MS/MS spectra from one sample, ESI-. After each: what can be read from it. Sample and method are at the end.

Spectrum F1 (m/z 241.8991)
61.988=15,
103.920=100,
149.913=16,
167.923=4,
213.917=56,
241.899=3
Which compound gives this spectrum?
Reads as inorganic or metal-containing ion. (p = 0.80). Retention time: 5.6 min. CE 57.

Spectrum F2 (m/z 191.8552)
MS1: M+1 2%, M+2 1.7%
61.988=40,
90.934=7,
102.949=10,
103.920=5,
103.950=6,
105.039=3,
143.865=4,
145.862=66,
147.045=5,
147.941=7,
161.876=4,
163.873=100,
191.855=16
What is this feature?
Reads as inorganic or metal-containing ion. (p = 0.80). Retention time: 5.6 min. CE 57.

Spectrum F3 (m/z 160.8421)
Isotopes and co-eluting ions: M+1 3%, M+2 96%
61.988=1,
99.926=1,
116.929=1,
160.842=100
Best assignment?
Reads as inorganic or metal-containing ion. This scan alone may not settle the call. (p = 0.78). Retention time: 5.6 min. CE 57.

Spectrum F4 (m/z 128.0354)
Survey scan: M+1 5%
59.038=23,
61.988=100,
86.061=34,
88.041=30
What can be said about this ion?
Ion formula probably C5H6NO3-. (p = 0.81). Retention time: 5.6 min. CE 57.

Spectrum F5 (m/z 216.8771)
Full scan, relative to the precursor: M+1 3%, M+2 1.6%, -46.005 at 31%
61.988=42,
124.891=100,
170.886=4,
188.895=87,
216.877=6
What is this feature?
Reads as inorganic or metal-containing ion. (p = 0.80). Retention time: 5.6 min. CE 57.

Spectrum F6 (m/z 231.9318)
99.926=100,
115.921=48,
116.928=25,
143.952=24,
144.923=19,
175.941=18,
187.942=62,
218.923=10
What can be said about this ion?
Reads as inorganic or metal-containing ion. (p = 0.80). Retention time: 5.6 min. CE 57.

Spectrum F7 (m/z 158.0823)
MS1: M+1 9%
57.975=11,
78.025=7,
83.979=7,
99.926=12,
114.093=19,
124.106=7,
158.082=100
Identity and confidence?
Likely formula C7H13NO3 ([M-H]-, ion C7H12NO3-). Retention time: 5.6 min. CE 57.

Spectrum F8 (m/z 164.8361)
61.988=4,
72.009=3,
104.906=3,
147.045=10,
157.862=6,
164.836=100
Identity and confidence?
Reads as inorganic or metal-containing ion. This scan alone may not settle the call. (p = 0.78). Retention time: 5.6 min. CE 57.

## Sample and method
Organism listed for the study: Eggerthella lenta
Instrument: Thermo Q Exactive HF hybrid Orbitrap
Run details: time: 44; sample: R_2243_TP3i_2; time point: TP3
Data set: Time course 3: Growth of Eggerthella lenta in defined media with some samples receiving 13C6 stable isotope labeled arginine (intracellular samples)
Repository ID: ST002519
